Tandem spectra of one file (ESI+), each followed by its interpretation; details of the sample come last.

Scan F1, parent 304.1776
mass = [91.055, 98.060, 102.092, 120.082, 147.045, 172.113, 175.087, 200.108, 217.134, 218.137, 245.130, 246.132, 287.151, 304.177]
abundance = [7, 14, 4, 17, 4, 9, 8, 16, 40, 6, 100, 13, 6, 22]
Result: [M+H]+ of C15H21N5O2; a weak lead is N=C(N)NCCCC1NC(=O)C(Cc2ccccc2)NC1=O or something close to it. Class: Carboxylic acids and derivatives. tR 2.2 min.
Ranked candidates for C15H21N5O2 [M+H]+: N=C(N)NCCCC1NC(=O)C(Cc2ccccc2)NC1=O 0.46 | other 0.54
Peak formulas, by exact mass: 91.055: C7H7+ | 98.060: C5H8NO+ | 120.082: C8H10N+ | 172.113: C12H14N+ | 175.087: C10H11N2O+ | 200.108: C13H14NO+ | 217.134: C13H17N2O+ | 245.130: C14H17N2O2+ | 287.151: C15H19N4O2+ | 304.177: precursor

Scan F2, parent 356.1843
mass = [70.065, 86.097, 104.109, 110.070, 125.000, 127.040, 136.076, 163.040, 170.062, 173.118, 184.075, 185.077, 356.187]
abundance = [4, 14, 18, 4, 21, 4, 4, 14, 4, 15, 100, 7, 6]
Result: Likely the lipid LPC 6:0 (C14H30NO7P, [M+H]+). tR 3.3 min.
Peak formulas, by exact mass: 70.065: C4H8N+ | 86.097: C5H12N+ | 125.000: C2H6O4P+ | 136.076: C8H10NO+ | 163.040: C9H7O3+ | 173.118: C9H17O3+ | 184.075: C5H15NO4P+ | 356.187: precursor

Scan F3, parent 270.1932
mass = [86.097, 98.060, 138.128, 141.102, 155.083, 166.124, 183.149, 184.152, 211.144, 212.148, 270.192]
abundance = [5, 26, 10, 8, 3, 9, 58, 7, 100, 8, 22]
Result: [M+H]+ of C12H23N5O2; a weak lead is cyclo(L-Leu-Arg), CC(C)CC1NC(=O)C(CCCNC(=N)N)NC1=O or something close to it. Class: Carboxylic acids and derivatives. tR 2.1 min.
Ranked candidates for C12H23N5O2 [M+H]+: cyclo(L-Leu-Arg), CC(C)CC1NC(=O)C(CCCNC(=N)N)NC1=O 0.26 | CCC(C)C1NC(=O)C(CCCNC(=N)N)NC1=O (in silico) 0.07 | other 0.67
Peak formulas, by exact mass: 86.097: C5H12N+ | 98.060: C5H8NO+ | 138.128: C9H16N+ | 141.102: C7H13N2O+ | 166.124: C10H16NO+ | 183.149: C10H19N2O+ | 211.144: C11H19N2O2+ | 270.192: precursor

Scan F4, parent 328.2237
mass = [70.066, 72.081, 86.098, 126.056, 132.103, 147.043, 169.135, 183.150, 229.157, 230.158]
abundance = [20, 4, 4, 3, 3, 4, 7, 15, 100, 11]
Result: [M+H]+ of C16H29N3O4; a weak lead is Diprotin B, CC(C)CC(NC(=O)C1CCCN1C(=O)C(N)C(C)C)C(=O)O or something close to it. Class: Carboxylic acids and derivatives. tR 2.9 min.
Ranked candidates for C16H29N3O4 [M+H]+: Diprotin B, CC(C)CC(NC(=O)C1CCCN1C(=O)C(N)C(C)C)C(=O)O 0.30 | CCC(C)C(NC(=O)C1CCCN1C(=O)C(N)C(C)C)C(=O)O 0.11 | other 0.59
Peak formulas, by exact mass: 70.066: C4H8N+ | 72.081: C4H10N+ | 183.150: C10H19N2O+ | 229.157: C11H21N2O3+

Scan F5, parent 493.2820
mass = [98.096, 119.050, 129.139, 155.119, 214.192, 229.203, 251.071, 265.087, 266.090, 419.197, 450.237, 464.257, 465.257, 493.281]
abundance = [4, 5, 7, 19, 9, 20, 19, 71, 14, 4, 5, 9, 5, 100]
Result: [M+H]+ of C28H36N4O4; a weak lead is O=C1C2c3cc(ccc3OC2c2ccc(O)cc2)C2CC(O)=NCCCN1CCCCNCCCN2 or something close to it. tR 3.2 min.
Ranked candidates for C28H36N4O4 [M+H]+: O=C1C2c3cc(ccc3OC2c2ccc(O)cc2)C2CC(O)=NCCCN1CCCCNCCCN2 0.35 | O=C1CC2NCCCNCCCCN(CCCN1)C(=O)C=Cc1ccc(O)c(c1)Oc1ccc2cc1 0.12 | O=C1CC2NCCCNCCCCN(CCCN1)C(=O)C1c3c(cccc32)OC1c1ccc(O)cc1 0.11 | O=C1CC2NCCCCNCCCN(CCCN1)C(=O)C1c3cc2ccc3OC1c1ccc(O)cc1 0.06 | other 0.36
Peak formulas, by exact mass: 98.096: C6H12N+ | 119.050: C8H7O+ | 129.139: C7H17N2+ | 155.119: C8H15N2O+ | 214.192: C11H24N3O+ | 229.203: C11H25N4O+ | 251.071: C16H11O3+ | 265.087: C17H13O3+ | 419.197: C25H27N2O4+ | 464.257: C27H34N3O4+ | 493.281: precursor

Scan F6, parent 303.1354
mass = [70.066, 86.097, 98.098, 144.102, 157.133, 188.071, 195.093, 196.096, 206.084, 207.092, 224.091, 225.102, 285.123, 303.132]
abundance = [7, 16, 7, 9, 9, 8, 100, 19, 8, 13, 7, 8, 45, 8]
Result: Tentatively Aspergillspin B, OCC(O)C(O)CC(O)c1nccc2c1[nH]c1ccccc12 (C16H18N2O4, [M+H]+). Class: Harmala alkaloids. tR 2.7 min.
Ranked candidates for C16H18N2O4 [M+H]+: Aspergillspin B, OCC(O)C(O)CC(O)c1nccc2c1[nH]c1ccccc12 0.59 | other 0.41
Peak formulas, by exact mass: 70.066: C4H8N+ | 86.097: C5H12N+ | 98.098: C6H12N+ | 144.102: C7H14NO2+ | 188.071: C11H10NO2+ | 195.093: C13H11N2+ | 207.092: C14H11N2+ | 224.091: C11H14NO4+ | 225.102: C14H13N2O+ | 285.123: C16H17N2O3+

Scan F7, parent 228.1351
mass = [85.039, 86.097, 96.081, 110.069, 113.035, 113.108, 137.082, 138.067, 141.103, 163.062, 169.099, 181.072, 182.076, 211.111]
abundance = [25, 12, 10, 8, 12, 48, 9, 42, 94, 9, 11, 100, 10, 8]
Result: Ion formula probably C10H18N3O3+. The call may need more than this one scan. tR 1.2 min.
Ranked candidates for C10H17N3O3 [M+H]+: Cordycedipeptide A, CCC(C)C1NC(=O)C(CC(N)=O)NC1=O 0.28 | CC(C)CC1NC(=O)C(CC(N)=O)NC1=O 0.13 | other 0.59
Peak formulas, by exact mass: 85.039: C3H5N2O+ | 86.097: C5H12N+ | 96.081: C6H10N+ | 113.035: C4H5N2O2+ | 113.108: C6H13N2+ | 138.067: C6H8N3O+ | 141.103: C7H13N2O+

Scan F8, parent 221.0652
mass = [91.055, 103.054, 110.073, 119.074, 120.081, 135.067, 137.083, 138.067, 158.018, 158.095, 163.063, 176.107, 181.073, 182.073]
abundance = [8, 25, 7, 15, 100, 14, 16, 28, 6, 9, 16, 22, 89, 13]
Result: Small ions: 103.054 C8H7+, 91.055 C7H7+. tR 1.0 min.

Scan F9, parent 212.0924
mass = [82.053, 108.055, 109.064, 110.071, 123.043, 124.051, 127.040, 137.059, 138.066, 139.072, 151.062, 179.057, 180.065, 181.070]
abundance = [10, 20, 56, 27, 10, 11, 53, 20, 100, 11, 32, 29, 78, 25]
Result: Ion formula probably C10H14NO4+. tR 2.4 min.

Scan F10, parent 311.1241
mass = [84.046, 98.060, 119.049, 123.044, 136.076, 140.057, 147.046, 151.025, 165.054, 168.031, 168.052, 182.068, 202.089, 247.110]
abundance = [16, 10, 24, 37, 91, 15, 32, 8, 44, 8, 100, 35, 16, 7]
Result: Ion formula C14H19N2O6+; adduct and structure open. Class: Carboxylic acids and derivatives. tR 0.8 min.
Peak formulas, by exact mass: 98.060: C5H8NO+ | 119.049: C8H7O+ | 123.044: C7H7O2+ | 136.076: C8H10NO+ | 140.057: C3H10NO5+ | 151.025: C4H7O6+ | 165.054: C9H9O3+ | 168.031: C7H6NO4+ | 182.068: C5H12NO6+ | 247.110: C13H15N2O3+

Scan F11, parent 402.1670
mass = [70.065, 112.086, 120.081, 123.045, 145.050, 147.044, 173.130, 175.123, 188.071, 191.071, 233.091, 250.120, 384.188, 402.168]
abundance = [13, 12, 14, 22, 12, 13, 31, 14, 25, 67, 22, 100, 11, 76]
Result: Ion C20H24N3O6+, likely [M+H]+ of C20H23N3O6; structure open. tR 3.2 min.
Peak formulas, by exact mass: 70.065: C4H8N+ | 112.086: C5H10N3+ | 120.081: C8H10N+ | 123.045: C7H7O2+ | 145.050: C6H9O4+ | 147.044: C7H5N3O+• | 175.123: C11H15N2+ | 188.071: C11H10NO2+ | 191.071: C11H11O3+ | 250.120: C12H16N3O3+ | 402.168: precursor

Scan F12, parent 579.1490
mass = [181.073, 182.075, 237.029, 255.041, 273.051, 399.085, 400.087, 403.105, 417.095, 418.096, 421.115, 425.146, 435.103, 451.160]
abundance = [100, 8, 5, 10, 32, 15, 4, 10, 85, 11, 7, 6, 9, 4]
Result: Losses from the precursor: C6H10O5 to 417.095, C6H12O6 to 399.085. tR 1.1 min.

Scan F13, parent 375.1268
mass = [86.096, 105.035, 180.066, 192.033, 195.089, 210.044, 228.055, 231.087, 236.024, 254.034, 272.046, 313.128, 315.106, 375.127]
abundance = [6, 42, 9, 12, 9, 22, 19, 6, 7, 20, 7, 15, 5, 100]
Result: Losses from the precursor: C2H4O2 to 315.106. Small ions: 86.096 C5H12N+. tR 2.5 min.

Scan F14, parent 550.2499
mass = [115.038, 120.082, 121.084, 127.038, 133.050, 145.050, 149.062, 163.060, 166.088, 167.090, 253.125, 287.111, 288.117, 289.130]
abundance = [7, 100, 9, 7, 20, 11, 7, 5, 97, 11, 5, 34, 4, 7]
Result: Small ions: 166.088 C9H12NO2+, 120.082 C8H10N+. Commonly read as 120.082 (phenylalanine immonium), though other structures fit. tR 0.8 min.

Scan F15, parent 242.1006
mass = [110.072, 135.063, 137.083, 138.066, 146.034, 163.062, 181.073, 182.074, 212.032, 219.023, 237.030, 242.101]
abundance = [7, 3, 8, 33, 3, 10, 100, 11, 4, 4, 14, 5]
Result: [M+Na]+ of C9H17NO5, probably pantothenic acid, CC(C)(CO)C(O)C(=O)NCCC(=O)O. This ion alone may not settle the call. tR 1.0 min.
Peak formulas, by exact mass: 163.062: C6H11O5+ | 242.101: precursor

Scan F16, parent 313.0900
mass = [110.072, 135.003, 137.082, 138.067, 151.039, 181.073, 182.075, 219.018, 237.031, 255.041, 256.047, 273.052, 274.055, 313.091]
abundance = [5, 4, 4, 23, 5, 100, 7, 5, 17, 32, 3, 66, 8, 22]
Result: Ion formula C12H18NaO8+; adduct and structure open. A better scan would help confirm this. Some main peaks are unassigned, so the spectrum may be mixed. tR 1.2 min.

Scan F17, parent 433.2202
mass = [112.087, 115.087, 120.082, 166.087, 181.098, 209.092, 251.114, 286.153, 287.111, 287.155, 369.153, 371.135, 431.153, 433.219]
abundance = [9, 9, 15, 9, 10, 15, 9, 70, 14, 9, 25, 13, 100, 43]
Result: Ion formula C20H29N6O5+; adduct and structure open. A better scan would help confirm this. tR 2.8 min.

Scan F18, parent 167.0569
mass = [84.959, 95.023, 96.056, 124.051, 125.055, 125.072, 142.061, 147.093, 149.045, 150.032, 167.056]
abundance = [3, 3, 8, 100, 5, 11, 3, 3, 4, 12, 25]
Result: Ion formula probably C6H7N4O2+. The call may need more than this one scan. tR 0.6 min.
Ranked candidates for C6H6N4O2 [M+H]+: 7-methylxanthine, Cn1cnc2nc(O)nc(O)c21 0.09 | Cn1c(O)nc(O)c2ncnc1-2 (in silico) 0.03 | other 0.88
Peak formulas, by exact mass: 96.056: C4H6N3+ | 124.051: C5H6N3O+ | 167.056: precursor

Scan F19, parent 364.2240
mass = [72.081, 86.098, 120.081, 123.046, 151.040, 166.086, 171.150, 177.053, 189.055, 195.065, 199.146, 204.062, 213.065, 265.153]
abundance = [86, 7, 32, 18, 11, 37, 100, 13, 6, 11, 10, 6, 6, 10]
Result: [M+H]+ of C19H29N3O4; probably Val-Val-Phe, CC(C)C(N)C(=O)NC(C(=O)NC(Cc1ccccc1)C(=O)O)C(C)C or a near isomer. Class: Polypeptides. tR 3.3 min.
Ranked candidates for C19H29N3O4 [M+H]+: Val-Val-Phe, CC(C)C(N)C(=O)NC(C(=O)NC(Cc1ccccc1)C(=O)O)C(C)C 0.72 | other 0.28
Peak formulas, by exact mass: 72.081: C4H10N+ | 120.081: C8H10N+ | 151.040: C8H7O3+ | 166.086: C9H12NO2+ | 171.150: C9H19N2O+ | 177.053: C8H7N3O2+• | 189.055: C11H9O3+ | 195.065: C10H11O4+ | 199.146: C10H19N2O2+

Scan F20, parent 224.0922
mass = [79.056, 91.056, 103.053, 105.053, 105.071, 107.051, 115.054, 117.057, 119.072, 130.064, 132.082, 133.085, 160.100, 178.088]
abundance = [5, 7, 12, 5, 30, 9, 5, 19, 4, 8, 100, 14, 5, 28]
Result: Losses from the precursor: CH2O2 to 178.088. Candidate ion formulas, none certain: C11H14NO4+ 0.92. The first would be C11H13NO4 as [M+H]+. If C11H14NO4+: fragments: 178.088 C10H12NO2+, 132.082 C9H10N+, 105.071 C8H9+. tR 0.8 min.

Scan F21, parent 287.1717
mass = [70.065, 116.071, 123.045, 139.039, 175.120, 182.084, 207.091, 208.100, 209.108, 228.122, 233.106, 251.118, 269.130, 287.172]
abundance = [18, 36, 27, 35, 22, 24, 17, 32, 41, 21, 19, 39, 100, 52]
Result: Small ions: 116.071 C5H10NO2+, 70.065 C4H8N+. Commonly read as 70.065 (proline immonium), though other structures fit. tR 3.0 min.

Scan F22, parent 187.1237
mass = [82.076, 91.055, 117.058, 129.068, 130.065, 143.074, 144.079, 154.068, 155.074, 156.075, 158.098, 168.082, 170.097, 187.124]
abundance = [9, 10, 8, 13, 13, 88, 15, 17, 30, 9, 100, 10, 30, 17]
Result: Tentatively Tetrahydroharman, CC1NCCc2c1[nH]c1ccccc21 (C12H14N2, [M+H]+). tR 3.0 min.
Ranked candidates for C12H14N2 [M+H]+: Tetrahydroharman, CC1NCCc2c1[nH]c1ccccc21 0.62 | 1-methyl-2,3,4,5-tetrahydro-1H-pyrido[4,3-b]indole, CC1NCCc2[nH]c3ccccc3c21 0.06 | other 0.32
Peak formulas, by exact mass: 91.055: C7H7+ | 130.065: C9H8N+ | 143.074: C10H9N+• | 155.074: C11H9N+• | 158.098: C11H12N+ | 170.097: C12H12N+ | 187.124: precursor

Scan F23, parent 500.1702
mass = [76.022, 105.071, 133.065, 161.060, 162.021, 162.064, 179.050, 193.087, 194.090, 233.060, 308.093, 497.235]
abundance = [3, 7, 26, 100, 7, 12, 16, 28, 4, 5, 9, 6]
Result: [M+H]+ of C21H29N3O9S; a weak lead is S-sinapylglutathione, COc1cc(C=CCSCC(NC(=O)CCC(N)C(=O)O)C(=O)NCC(=O)O)cc(OC)c1O or something close to it. Class: Carboxylic acids and derivatives. tR 3.3 min.
Ranked candidates for C21H29N3O9S [M+H]+: S-sinapylglutathione, COc1cc(C=CCSCC(NC(=O)CCC(N)C(=O)O)C(=O)NCC(=O)O)cc(OC)c1O 0.43 | sinapyl-glutathione, COc1cc(C=CCNC(CCC(=O)NC(CS)C(=O)NCC(=O)O)C(=O)O)cc(OC)c1O 0.06 | other 0.51
Peak formulas, by exact mass: 105.071: C8H9+ | 133.065: C9H9O+ | 161.060: C10H9O2+ | 193.087: C11H13O3+

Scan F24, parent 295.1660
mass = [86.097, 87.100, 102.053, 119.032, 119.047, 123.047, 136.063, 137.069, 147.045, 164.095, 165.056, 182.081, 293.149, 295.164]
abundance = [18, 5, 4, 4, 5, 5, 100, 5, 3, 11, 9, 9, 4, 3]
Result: [M+H]+ of C15H22N2O4; probably H-Tyr-Leu-OH, CC(C)CC(NC(=O)C(N)Cc1ccc(O)cc1)C(=O)O or a near isomer. Class: Carboxylic acids and derivatives. A better scan would help confirm this. tR 2.3 min.
Ranked candidates for C15H22N2O4 [M+H]+: H-Tyr-Leu-OH, CC(C)CC(NC(=O)C(N)Cc1ccc(O)cc1)C(=O)O 0.33 | H-Tyr-Ile-OH, CCC(C)C(NC(=O)C(N)Cc1ccc(O)cc1)C(=O)O 0.08 | other 0.59
Peak formulas, by exact mass: 86.097: C5H12N+ | 136.063: C7H8N2O+• | 164.095: C9H12N2O+• | 165.056: C9H9O3+ | 182.081: C9H12NO3+ | 295.164: precursor

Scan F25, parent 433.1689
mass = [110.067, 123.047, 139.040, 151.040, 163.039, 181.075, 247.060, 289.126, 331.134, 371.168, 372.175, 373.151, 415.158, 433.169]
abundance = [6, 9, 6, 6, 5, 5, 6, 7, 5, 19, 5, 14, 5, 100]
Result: Ion C17H30NaO11+, likely [M+Na]+ of C17H30O11; structure open. A better scan would help confirm this. tR 2.9 min.
Ranked candidates for C17H30O11 [M+Na]+: CC(O)CC(C)OC1OC(COC(=O)CC(C)(O)CC(=O)O)C(O)C(O)C1O (in silico) 0.10 | other 0.90
Peak formulas, by exact mass: 139.040: C7H7O3+ | 151.040: C8H7O3+ | 163.039: C9H7O3+ | 289.126: C11H22NaO7+ | 371.168: C16H28NaO8+ | 373.151: C17H25O9+ | 415.158: C17H28NaO10+ | 433.169: precursor

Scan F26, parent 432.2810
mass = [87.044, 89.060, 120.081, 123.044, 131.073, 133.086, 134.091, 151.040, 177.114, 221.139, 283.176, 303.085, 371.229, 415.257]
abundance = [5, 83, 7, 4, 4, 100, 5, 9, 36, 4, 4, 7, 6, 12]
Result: [M+NH4]+ of C18H38O10, probably Nonaethylene glycol, OCCOCCOCCOCCOCCOCCOCCOCCOCCO. Class: Organooxygen compounds. tR 3.2 min.
Ranked candidates for C18H38O10 [M+NH4]+: Nonaethylene glycol, OCCOCCOCCOCCOCCOCCOCCOCCOCCO 0.86 | other 0.14
Peak formulas, by exact mass: 87.044: C4H7O2+ | 89.060: C4H9O2+ | 133.086: C6H13O3+ | 151.040: C8H7O3+ | 177.114: C8H17O4+ | 221.139: C10H21O5+ | 371.229: C16H35O9+ | 415.257: C18H39O10+

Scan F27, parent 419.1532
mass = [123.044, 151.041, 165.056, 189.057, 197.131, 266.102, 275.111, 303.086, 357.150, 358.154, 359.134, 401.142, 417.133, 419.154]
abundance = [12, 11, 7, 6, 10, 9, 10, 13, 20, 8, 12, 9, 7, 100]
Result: Ion C16H28NaO11+, likely [M+Na]+ of C16H28O11; structure open. A better scan would help confirm this. tR 2.6 min.
Peak formulas, by exact mass: 123.044: C7H7O2+ | 151.041: C8H7O3+ | 165.056: C9H9O3+ | 275.111: C10H20NaO7+ | 359.134: C14H24NaO9+ | 401.142: C16H26NaO10+ | 419.154: precursor

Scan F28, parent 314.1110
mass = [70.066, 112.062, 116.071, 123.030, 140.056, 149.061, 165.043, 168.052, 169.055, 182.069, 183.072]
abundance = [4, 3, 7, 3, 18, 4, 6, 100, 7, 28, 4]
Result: [M+H]+ of C11H15N5O6; a weak lead is COC1C(O)C(CO)OC1n1c(=O)[nH]c2c(=O)[nH]c(N)nc21 or something close to it. Class: Purine nucleosides. tR 0.8 min.
Ranked candidates for C11H15N5O6 [M+H]+: CC1(O)C(O)C(CO)OC1n1c(=O)[nH]c2c(=O)[nH]c(N)nc21 0.11 | COC1C(O)C(CO)OC1n1c(=O)[nH]c2c(=O)[nH]c(N)nc21 0.04 | COCC1OC(n2c(=O)[nH]c3c(=O)[nH]c(N)nc32)C(O)C1O 0.04 | other 0.81
Peak formulas, by exact mass: 116.071: C5H10NO2+ | 168.052: C5H6N5O2+

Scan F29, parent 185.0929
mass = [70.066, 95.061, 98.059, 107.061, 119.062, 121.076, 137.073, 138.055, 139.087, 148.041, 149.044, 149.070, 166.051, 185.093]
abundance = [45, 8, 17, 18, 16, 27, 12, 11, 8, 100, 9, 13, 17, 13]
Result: Ion formula probably C8H13N2O3+. tR 0.5 min.

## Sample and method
Source given for the study: food metagenome
Instrument: maXis
Preparation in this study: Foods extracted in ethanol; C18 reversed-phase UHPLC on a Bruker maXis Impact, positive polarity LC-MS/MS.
Study design: Untargeted LC-MS/MS metabolomics of simple and complex foods extracted in ethanol, part of a global food survey (plate 1). Samples were run at different dilutions alongside solvent blanks and standard mixes.
Method: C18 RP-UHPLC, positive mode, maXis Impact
Dose: 1x dilution
Extract: ethanol
Material: food
Dataset: FOOD Project - Plate 1
Keywords: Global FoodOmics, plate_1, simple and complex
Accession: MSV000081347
